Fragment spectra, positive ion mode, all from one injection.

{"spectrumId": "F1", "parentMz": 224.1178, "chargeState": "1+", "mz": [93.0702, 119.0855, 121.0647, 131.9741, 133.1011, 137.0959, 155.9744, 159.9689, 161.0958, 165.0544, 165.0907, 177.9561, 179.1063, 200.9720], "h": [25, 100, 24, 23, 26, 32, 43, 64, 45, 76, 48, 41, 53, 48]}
Low-mass fragments fit 119.0855 C9H11+, 93.0702 C7H9+. Retention time: 515 s.

{"spectrumId": "F2", "parentMz": 409.1749, "chargeState": "1+", "mz": [70.0657, 72.0814, 107.0493, 137.0593, 201.0543, 256.0602, 267.1016, 293.0805, 337.2173, 350.1017, 355.2305, 364.1545, 392.1485, 409.1753], "h": [19, 44, 10, 10, 24, 6, 11, 75, 7, 20, 9, 7, 100, 29], "ann": ["C4H8N+", "C4H10N+", "C7H7O+", "C8H9O2+", "C12H9O3+", "C14H10NO4+", "C17H15O3+", "C18H13O4+", "", "C20H16NO5+ (C3H9N lost)", "", "C22H22NO4+ (CH3NO lost)", "C23H22NO5+ (NH3 lost)", "C23H25N2O5+ precursor"]}
Likely formula C23H24N2O5 ([M+H]+, ion C23H25N2O5+). Retention time: 521 s.

{"spectrumId": "F3", "parentMz": 411.2843, "chargeState": "1+", "mz": [70.0658, 72.0813, 84.0812, 86.0968, 189.0916, 251.1385, 269.1534, 286.1798, 287.1637, 340.2265, 357.2519, 358.2394, 375.2651, 393.2733], "h": [20, 100, 8, 8, 9, 12, 10, 12, 8, 48, 26, 10, 15, 13], "ann": ["C4H8N+", "C4H10N+", "C5H10N+", "C5H12N+", "C12H13O2+", "C13H19N2O3+", "", "", "", "C22H30NO2+ (H9NO3 lost)", "", "", "C22H35N2O3+ (2 H2O lost)", ""]}
Ion formula probably C22H39N2O5+. The call may need more than this one scan. Retention time: 520 s.

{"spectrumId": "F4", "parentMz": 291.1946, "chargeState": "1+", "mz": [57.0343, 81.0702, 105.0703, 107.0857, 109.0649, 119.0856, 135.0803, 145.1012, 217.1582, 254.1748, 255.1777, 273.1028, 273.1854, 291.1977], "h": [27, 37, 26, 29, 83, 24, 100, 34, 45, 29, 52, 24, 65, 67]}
Precursor loses H2O to 273.1854. Low-mass fragments fit 145.1012 C11H13+, 135.0803 C9H11O+, 119.0856 C9H11+, 109.0649 C7H9O+, 107.0857 C8H11+, 105.0703 C8H9+, 81.0702 C6H9+. Retention time: 519 s.

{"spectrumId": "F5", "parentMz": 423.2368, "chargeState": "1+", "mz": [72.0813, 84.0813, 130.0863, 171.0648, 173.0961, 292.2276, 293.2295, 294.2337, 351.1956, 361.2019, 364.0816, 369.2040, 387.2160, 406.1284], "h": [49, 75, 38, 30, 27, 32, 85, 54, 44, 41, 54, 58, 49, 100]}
Precursor loses 2 H2O to 387.2160. Low-mass fragments fit 130.0863 C6H12NO2+. Retention time: 522 s.

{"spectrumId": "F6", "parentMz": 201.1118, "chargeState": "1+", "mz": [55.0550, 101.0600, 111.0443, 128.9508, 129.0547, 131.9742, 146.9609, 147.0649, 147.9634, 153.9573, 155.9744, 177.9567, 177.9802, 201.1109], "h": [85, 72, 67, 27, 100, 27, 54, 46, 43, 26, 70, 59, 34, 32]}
Ion formula C10H17O4+; adduct and structure open. Retention time: 523 s.

{"spectrumId": "F7", "parentMz": 417.3315, "chargeState": "1+", "mz": [70.0657, 72.0813, 84.0812, 86.0968, 116.0710, 181.0496, 191.0695, 273.1230, 274.1261, 356.1123, 364.2844, 381.3113, 399.3201, 417.3322], "h": [34, 95, 18, 44, 14, 19, 13, 39, 100, 65, 18, 73, 62, 93], "ann": ["C4H8N+", "C4H10N+", "C5H10N+", "C5H12N+", "C5H10NO2+", "C9H9O4+", "C11H11O3+", "", "", "", "C22H38NO3+ (2 H2O + NH3 lost)", "C22H41N2O3+ (2 H2O lost)", "", "C22H45N2O5+ precursor"]}
Ion formula probably C22H45N2O5+. Retention time: 512 s.

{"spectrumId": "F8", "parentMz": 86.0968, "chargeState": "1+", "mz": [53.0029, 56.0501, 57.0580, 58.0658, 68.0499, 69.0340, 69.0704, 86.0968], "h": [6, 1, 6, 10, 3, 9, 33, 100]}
Precursor loses NH3 to 69.0704, C2H4 to 58.0658. Retention time: 514 s.

{"spectrumId": "F9", "parentMz": 83.0608, "chargeState": "1+", "mz": [53.0028, 55.0550, 56.0502, 57.0341, 59.0499, 74.0604, 74.0971, 83.0608], "h": [3, 40, 100, 3, 6, 3, 3, 59], "ann": ["", "", "C3H6N+ (HCN lost)", "", "", "", "", "C4H7N2+ precursor"]}
Likely formula C4H6N2 ([M+H]+, ion C4H7N2+). Retention time: 520 s.
Possible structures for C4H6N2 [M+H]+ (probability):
- 23% Fomepizole, Cc1cn[nH]c1
- 6% 4-methylimidazole, Cc1cnc[nH]1
- 5% 1-Methylimidazole, Cn1ccnc1
- 4% 2-Methylimidazole, Cc1ncc[nH]1
- 62% something else

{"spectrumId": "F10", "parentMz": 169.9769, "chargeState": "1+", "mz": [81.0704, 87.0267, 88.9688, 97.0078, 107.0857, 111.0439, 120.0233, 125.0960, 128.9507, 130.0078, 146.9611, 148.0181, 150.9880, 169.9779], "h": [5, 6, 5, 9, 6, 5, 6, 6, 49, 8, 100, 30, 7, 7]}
Likely iron adduct ion: FeC4H6N2O2+. Retention time: 512 s.

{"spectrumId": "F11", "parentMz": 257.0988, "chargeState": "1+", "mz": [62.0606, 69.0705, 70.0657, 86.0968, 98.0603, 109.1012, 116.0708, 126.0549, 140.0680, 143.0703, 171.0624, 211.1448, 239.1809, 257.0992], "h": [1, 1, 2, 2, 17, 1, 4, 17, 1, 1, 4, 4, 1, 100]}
Low-mass fragments fit 143.0703 C7H11O3+, 126.0549 C6H8NO2+. Retention time: 516 s.

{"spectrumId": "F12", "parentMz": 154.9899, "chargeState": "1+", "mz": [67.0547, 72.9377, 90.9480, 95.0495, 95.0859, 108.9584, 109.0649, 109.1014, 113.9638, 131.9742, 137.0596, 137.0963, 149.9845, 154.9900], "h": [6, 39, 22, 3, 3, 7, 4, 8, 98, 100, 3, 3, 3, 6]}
Likely inorganic or metal-containing ion. Retention time: 517 s.

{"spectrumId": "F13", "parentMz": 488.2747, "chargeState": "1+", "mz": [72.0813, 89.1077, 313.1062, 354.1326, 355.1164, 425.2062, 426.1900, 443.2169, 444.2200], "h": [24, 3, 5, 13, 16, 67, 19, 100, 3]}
Precursor loses C2H7N to 443.2169. Tentative formulas, best first: C26H38N3O6+ 0.23. Retention time: 519 s.

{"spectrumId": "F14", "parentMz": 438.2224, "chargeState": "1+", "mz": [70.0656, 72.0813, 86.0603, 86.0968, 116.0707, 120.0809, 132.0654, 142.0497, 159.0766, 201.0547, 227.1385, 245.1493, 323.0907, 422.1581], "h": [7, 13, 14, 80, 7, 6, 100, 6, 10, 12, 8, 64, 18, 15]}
Low-mass fragments fit 159.0766 C6H11N2O3+, 142.0497 C6H8NO3+, 132.0654 C5H10NO3+, 120.0809 C8H10N+, 116.0707 C5H10NO2+, 86.0968 C5H12N+, 86.0603 C4H8NO+. Often a marker: 86.0968 (leucine or isoleucine immonium); isomers are possible. Tentative formulas, best first: C21H32N3O7+ 0.43. Retention time: 516 s.

{"spectrumId": "F15", "parentMz": 431.1917, "chargeState": "1+", "mz": [72.0813, 84.0812, 100.0394, 144.0806, 159.0914, 171.1125, 172.0992, 173.1069, 188.0704, 199.1074, 205.0968, 217.0967, 227.1016, 288.1339], "h": [57, 23, 8, 16, 37, 78, 8, 9, 100, 40, 22, 15, 10, 13], "ann": ["C4H10N+", "C5H10N+", "C4H6NO2+", "C10H10N+", "C10H11N2+", "C8H15N2O2+", "", "C11H13N2+", "C11H10NO2+", "C9H15N2O3+", "C11H13N2O2+", "C12H13N2O2+", "C10H15N2O4+", "C15H18N3O3+"]}
Ion formula probably C21H27N4O6+. Retention time: 512 s.

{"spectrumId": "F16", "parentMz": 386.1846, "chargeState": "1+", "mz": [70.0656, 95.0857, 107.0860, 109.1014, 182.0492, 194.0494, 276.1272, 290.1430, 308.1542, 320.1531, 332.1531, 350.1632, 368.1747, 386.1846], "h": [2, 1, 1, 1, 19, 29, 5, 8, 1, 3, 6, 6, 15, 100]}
Precursor loses H2O to 368.1747, 2 H2O to 350.1632, 3 H2O to 332.1531. Tentative formulas, best first: C15H34NO6P2+ 0.37. Retention time: 517 s.

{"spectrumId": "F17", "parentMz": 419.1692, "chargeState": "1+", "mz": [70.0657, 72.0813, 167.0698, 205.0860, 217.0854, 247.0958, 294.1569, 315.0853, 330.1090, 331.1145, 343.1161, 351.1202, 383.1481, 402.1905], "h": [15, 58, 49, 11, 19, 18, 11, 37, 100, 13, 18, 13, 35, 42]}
Precursor loses 2 H2O to 383.1481. Retention time: 517 s.

{"spectrumId": "F18", "parentMz": 371.2207, "chargeState": "1+", "mz": [81.0704, 95.0857, 105.0698, 107.0858, 131.0858, 143.0852, 145.1010, 157.1010, 159.1166, 171.1162, 253.1942, 335.1998, 353.2099, 371.2190], "h": [13, 15, 15, 13, 13, 25, 22, 72, 19, 13, 13, 18, 100, 17], "ann": ["C6H9+", "C7H11+", "C8H9+", "C8H11+", "C10H11+", "C11H11+", "C11H13+", "C12H13+", "C12H15+", "C13H15+", "C19H25+", "C23H27O2+ (2 H2O lost)", "", "C23H31O4+ precursor"]}
Ion formula C23H31O4+; adduct and structure open. Likely class: Steroids and steroid derivatives. Retention time: 517 s.

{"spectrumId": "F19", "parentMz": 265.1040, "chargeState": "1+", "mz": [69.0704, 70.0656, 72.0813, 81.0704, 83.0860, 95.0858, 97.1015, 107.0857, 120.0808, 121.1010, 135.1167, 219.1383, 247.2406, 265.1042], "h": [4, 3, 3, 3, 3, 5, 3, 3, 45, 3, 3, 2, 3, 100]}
Low-mass fragments fit 135.1167 C10H15+, 121.1010 C9H13+, 107.0857 C8H11+, 97.1015 C7H13+, 95.0858 C7H11+, 83.0860 C6H11+, 70.0656 C4H8N+. Retention time: 514 s.

{"spectrumId": "F20", "parentMz": 161.0957, "chargeState": "1+", "mz": [67.0547, 72.0812, 79.0546, 91.0546, 105.0701, 117.0700, 119.0856, 120.0237, 128.0617, 133.0646, 133.1011, 138.0339, 143.0853, 161.0958], "h": [4, 4, 4, 35, 17, 36, 56, 3, 3, 4, 41, 100, 8, 72], "ann": ["", "", "", "C7H7+ (C4H6O lost)", "C8H9+ (C3H4O lost)", "C9H9+ (C2H4O lost)", "C9H11+ (C2H2O lost)", "", "", "C9H9O+ (C2H4 lost)", "C10H13+ (CO lost)", "", "C11H11+ (H2O lost)", "C11H13O+ precursor"]}
Ion formula C11H13O+; adduct and structure open. Retention time: 515 s.

{"spectrumId": "F21", "parentMz": 344.2423, "chargeState": "1+", "mz": [72.0813, 81.0704, 86.0968, 104.1072, 123.1168, 132.0808, 144.1381, 151.0385, 170.1535, 178.0860, 185.1647, 213.1597, 231.1693, 344.2425], "h": [30, 5, 55, 19, 41, 9, 100, 5, 5, 5, 63, 9, 6, 62], "ann": ["", "C6H9+", "", "", "C9H15+", "", "", "C8H7O3+", "C10H20NO+", "C10H12NO2+", "", "", "", "C18H34NO5+ precursor"]}
Ion formula probably C18H34NO5+. The call may need more than this one scan. Retention time: 514 s.

{"spectrumId": "F22", "parentMz": 414.2015, "chargeState": "1+", "mz": [70.0657, 72.0813, 86.0968, 116.0709, 140.0704, 141.1021, 241.0969, 242.1047, 243.1123, 382.1757, 383.1794], "h": [3, 3, 2, 3, 3, 2, 16, 8, 30, 100, 4], "ann": ["", "", "", "", "", "", "C14H13N2O2+", "", "C14H15N2O2+", "C21H24N3O4+ (CH4O lost)", ""]}
Likely formula C22H27N3O5 ([M+H]+, ion C22H28N3O5+). Retention time: 523 s.

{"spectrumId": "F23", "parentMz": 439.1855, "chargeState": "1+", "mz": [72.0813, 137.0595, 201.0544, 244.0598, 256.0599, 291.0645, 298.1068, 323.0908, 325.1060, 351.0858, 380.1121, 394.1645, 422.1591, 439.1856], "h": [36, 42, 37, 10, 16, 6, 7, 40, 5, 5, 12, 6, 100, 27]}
Precursor loses NH3 to 422.1591, C3H9N to 380.1121. Tentative formulas, best first: C24H27N2O6+ 0.85; C22H29F2N2O3S+ 0.13. Under C24H27N2O6+: fragments: 422.1591 C24H24NO6+, 394.1645 C23H24NO5+, 380.1121 C21H18NO6+, 351.0858 C20H15O6+, 323.0908 C19H15O5+, 298.1068 C17H16NO4+, 291.0645 C18H11O4+, 256.0599 C14H10NO4+, 244.0598 C13H10NO4+, 201.0544 C12H9O3+, 137.0595 C8H9O2+, 72.0813 C4H10N+. Retention time: 521 s.

{"spectrumId": "F24", "parentMz": 452.2383, "chargeState": "1+", "mz": [86.0968, 100.0759, 146.0810, 156.0652, 173.0919, 213.1595, 241.1542, 259.1648, 279.1697], "h": [24, 18, 100, 6, 3, 6, 6, 24, 2], "ann": ["C5H12N+", "C5H10NO+", "C6H12NO3+", "C7H10NO3+", "", "C11H21N2O2+", "C12H21N2O3+", "C12H23N2O4+", ""]}
Likely formula C22H33N3O7 ([M+H]+, ion C22H34N3O7+). Likely class: Carboxylic acids and derivatives. Retention time: 522 s.

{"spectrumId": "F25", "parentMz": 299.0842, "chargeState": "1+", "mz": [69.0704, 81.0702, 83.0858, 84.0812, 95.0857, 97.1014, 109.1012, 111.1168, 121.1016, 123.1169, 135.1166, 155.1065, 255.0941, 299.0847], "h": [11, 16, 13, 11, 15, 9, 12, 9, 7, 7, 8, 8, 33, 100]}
Precursor loses CO2 to 255.0941. Low-mass fragments fit 97.1014 C7H13+, 95.0857 C7H11+, 84.0812 C5H10N+, 83.0858 C6H11+, 81.0702 C6H9+, 69.0704 C5H9+. Often a marker: 84.0812 (lysine or pipecolate immonium); isomers are possible. Retention time: 514 s.

{"spectrumId": "F26", "parentMz": 337.0885, "chargeState": "1+", "mz": [84.0813, 86.0968, 120.0809, 143.1177, 162.0547, 189.0522, 233.0415, 248.0650, 249.0718, 337.0885], "h": [3, 4, 2, 8, 50, 2, 2, 100, 6, 15], "ann": ["", "", "", "", "", "", "", "C11H13NaO5+•", "", "C14H18NaO8+ precursor"]}
Likely formula C14H18O8 ([M+Na]+, ion C14H18NaO8+). Retention time: 512 s.

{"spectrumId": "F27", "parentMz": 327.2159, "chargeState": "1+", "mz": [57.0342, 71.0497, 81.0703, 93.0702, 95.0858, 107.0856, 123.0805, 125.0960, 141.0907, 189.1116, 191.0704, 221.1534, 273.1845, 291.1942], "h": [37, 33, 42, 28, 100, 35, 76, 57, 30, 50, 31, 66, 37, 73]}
Precursor loses 3 H2O to 273.1845. Low-mass fragments fit 141.0907 C8H13O2+, 125.0960 C8H13O+, 123.0805 C8H11O+, 107.0856 C8H11+, 95.0858 C7H11+, 93.0702 C7H9+, 81.0703 C6H9+. Retention time: 522 s.

{"spectrumId": "F28", "parentMz": 332.1332, "chargeState": "1+", "mz": [58.0658, 72.0812, 84.0811, 86.0969, 116.0709, 133.1335, 146.1173, 159.1127, 193.0854, 209.0802, 225.0753, 251.0909, 269.1015, 308.8989], "h": [6, 5, 5, 10, 3, 6, 7, 17, 3, 12, 100, 42, 13, 6], "ann": ["", "", "", "", "", "", "", "", "", "C11H13O4+", "C11H13O5+", "C13H15O5+ (CH7NO3 lost)", "C13H17O6+ (CH5NO2 lost)", ""]}
Likely formula C14H18O8 ([M+NH4]+, ion C14H22NO8+). Retention time: 513 s.

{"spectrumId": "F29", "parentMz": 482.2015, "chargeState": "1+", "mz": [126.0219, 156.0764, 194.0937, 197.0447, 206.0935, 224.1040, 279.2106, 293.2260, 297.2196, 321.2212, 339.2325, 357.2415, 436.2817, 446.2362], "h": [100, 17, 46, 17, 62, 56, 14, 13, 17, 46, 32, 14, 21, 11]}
Low-mass fragments fit 156.0764 C6H10N3O2+. Retention time: 522 s.

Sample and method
Organism: Mus musculus
Study design: Study of the effect of hyperoside (hyperin) on lipid metabolism in high-fat diet fed mice, using a multi-omics strategy including metabolomics, transcriptomics and gut flora analysis.
Treatment: high-fat diet
Study: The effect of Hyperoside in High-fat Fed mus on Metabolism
